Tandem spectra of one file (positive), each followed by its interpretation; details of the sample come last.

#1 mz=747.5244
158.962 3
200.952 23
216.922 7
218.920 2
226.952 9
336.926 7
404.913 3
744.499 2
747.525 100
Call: Best ion formula, uncertain: C38H76NaO12+. A better scan would help confirm this. Eluted at 8.8 min.

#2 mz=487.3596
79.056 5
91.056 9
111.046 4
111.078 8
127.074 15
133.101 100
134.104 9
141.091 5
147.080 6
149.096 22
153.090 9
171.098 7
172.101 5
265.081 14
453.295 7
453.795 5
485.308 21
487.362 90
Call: No confident match or formula. Eluted at 7.6 min.

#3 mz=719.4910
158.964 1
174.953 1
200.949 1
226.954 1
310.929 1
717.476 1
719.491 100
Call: Best ion formula, uncertain: C36H72NaO12+. This ion alone may not settle the call. Eluted at 8.2 min.

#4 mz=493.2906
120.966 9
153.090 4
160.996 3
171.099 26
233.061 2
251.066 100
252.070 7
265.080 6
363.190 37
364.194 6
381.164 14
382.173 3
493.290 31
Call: C22H47NaO8P+; most likely C22H47O8P as [M+Na]+. No structure assigned. Confidence 0.82. Eluted at 7.0 min.
Peak assignments: 171.099 C7H16NaO3+; 251.066 C7H17NaO6P+; 265.080 C8H19NaO6P+; 363.190 C15H33NaO6P+ loss of C7H14O2; 381.164 C14H31NaO8P+ loss of C8H16; 493.290 C22H47NaO8P+ (precursor)

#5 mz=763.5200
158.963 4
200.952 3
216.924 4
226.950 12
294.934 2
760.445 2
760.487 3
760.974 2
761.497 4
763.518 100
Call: Best ion formula, uncertain: C38H76NaO13+. A better scan would help confirm this. Eluted at 8.2 min.

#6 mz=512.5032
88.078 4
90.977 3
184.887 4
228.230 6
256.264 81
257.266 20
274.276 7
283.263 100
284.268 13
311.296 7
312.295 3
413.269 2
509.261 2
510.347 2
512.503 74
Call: Composition C32H66NO3+; not identified further. A better scan would help confirm this. Confidence 0.96. Eluted at 9.1 min.
Peak assignments: 256.264 C16H34NO+; 283.263 C18H35O2+; 512.503 C32H66NO3+ (precursor)

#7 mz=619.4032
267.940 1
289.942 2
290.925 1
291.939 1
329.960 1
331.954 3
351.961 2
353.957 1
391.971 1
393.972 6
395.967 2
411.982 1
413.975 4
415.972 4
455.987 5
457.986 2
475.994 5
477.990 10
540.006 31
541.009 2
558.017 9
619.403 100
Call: Best ion formula, uncertain: C30H60NaO11+. Eluted at 7.0 min.

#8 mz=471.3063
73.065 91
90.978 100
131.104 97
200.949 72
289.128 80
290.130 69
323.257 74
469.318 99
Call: Best ion formula, uncertain: C22H48O8P+. This ion alone may not settle the call. Eluted at 7.0 min.

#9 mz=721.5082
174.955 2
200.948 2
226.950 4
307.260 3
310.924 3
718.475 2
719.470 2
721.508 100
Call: Best ion formula, uncertain: C38H73O12+. A better scan would help confirm this. Eluted at 7.9 min.

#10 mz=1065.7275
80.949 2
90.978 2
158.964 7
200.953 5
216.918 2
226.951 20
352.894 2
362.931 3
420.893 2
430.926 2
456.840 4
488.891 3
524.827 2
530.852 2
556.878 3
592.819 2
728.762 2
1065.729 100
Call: Best ion formula, uncertain: C56H105O18+. This ion alone may not settle the call. Eluted at 9.5 min.

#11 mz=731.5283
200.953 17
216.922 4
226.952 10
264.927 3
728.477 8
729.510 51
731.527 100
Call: Best ion formula, uncertain: C38H76NaO11+. A better scan would help confirm this. Eluted at 8.7 min.

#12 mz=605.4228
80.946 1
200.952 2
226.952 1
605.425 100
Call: Best ion formula, uncertain: C30H62NaO10+. This ion alone may not settle the call. Eluted at 7.3 min.

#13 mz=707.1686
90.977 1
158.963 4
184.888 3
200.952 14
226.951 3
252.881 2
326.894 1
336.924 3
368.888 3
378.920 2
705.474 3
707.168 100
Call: Reads as siloxane background ion. A better scan would help confirm this. Confidence 0.93. Eluted at 9.4 min.

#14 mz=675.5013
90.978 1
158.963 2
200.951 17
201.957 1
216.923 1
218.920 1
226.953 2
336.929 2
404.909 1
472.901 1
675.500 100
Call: Reads as inorganic or metal-containing ion. Confidence 0.80. Eluted at 9.0 min.

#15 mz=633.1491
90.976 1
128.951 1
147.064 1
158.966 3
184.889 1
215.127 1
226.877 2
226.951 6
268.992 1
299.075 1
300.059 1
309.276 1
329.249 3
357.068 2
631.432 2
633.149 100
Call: Best ion formula, uncertain: C33H31Cl2N4O3S+. A better scan would help confirm this. Confidence 0.70. Eluted at 8.9 min.
Structure candidates for C33H30Cl2N4O3S [M+H]+, most likely first: Cc1cc(C)c(C2C(C#N)=C(N)N(c3ccc(Cl)c([N+](=O)[O-])c3)C3=C2C(=O)CC(C)(C)C3)cc1CSc1ccc(Cl)cc1 (0.08); Cc1cc(CSc2ccc(Cl)cc2)c(C)c(C2C(C#N)=C(N)N(c3cc([N+](=O)[O-])ccc3Cl)C3=C2C(=O)CC(C)(C)C3)c1 (0.04); Cc1cc(C)c(C2C(C#N)=C(N)N(c3cc([N+](=O)[O-])ccc3Cl)C3=C2C(=O)CC(C)(C)C3)cc1CSc1ccc(Cl)cc1 (0.04); Cc1cc(C)c(C2C(C#N)=C(N)N(c3ccc(Cl)cc3[N+](=O)[O-])C3=C2C(=O)CC(C)(C)C3)cc1CSc1ccc(Cl)cc1 (0.03); Cc1cc(CSc2ccc(Cl)cc2)c(C)c(C2C(C#N)=C(N)N(c3ccc(Cl)c([N+](=O)[O-])c3)C3=C2C(=O)CC(C)(C)C3)c1 (0.03); something else (0.78)

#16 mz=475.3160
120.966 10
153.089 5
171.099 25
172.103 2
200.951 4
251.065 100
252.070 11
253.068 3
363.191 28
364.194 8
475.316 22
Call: C23H49NaO6P+; most likely C23H49O6P as [M+Na]+. No structure assigned. Class: Organic phosphoric acids and derivatives. Confidence 0.79. Eluted at 8.5 min.
Peak assignments: 153.089 C7H14NaO2+; 171.099 C7H16NaO3+; 251.065 C7H17NaO6P+; 363.191 C15H33NaO6P+ loss of C8H16; 475.316 C23H49NaO6P+ (precursor)

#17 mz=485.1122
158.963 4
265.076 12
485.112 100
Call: Composition C23H21F3N2NaO3S+; not identified further. This ion alone may not settle the call. Confidence 0.90. Eluted at 7.7 min.

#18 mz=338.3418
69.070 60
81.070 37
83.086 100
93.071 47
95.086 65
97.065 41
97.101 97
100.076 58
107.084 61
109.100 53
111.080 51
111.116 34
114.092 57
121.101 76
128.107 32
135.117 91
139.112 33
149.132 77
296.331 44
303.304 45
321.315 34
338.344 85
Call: Mass differences fit NH3 to 321.315, H2O + NH3 to 303.304, C2H2O to 296.331. Eluted at 9.2 min.

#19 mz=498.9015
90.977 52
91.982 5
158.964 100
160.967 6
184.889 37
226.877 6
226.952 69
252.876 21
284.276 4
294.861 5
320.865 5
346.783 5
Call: Probably not a sample metabolite as such: salt cluster ion, C7H3O10F6Na6+. Confidence 0.96. Eluted at 9.6 min.

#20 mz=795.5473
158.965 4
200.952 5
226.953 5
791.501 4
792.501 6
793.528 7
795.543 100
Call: Best ion formula, uncertain: C39H80NaO14+. This ion alone may not settle the call. Eluted at 7.7 min.

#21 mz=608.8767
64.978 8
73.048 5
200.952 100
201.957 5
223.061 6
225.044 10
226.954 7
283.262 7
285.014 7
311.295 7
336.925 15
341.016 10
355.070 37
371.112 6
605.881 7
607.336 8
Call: Reads as inorganic or metal-containing ion. Confidence 0.80. Eluted at 8.9 min.

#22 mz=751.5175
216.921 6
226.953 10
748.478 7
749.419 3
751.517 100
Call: Composition C37H76NaO13+; not identified further. This ion alone may not settle the call. Eluted at 7.7 min.

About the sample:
Source given for the study: Marine Sediment
Instrument: impact
Study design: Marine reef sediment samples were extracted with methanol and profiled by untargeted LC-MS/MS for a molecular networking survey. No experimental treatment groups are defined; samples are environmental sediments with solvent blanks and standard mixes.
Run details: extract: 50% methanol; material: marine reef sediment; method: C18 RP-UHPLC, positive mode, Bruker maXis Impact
Project: SEED Sediment Samples Dec 2018
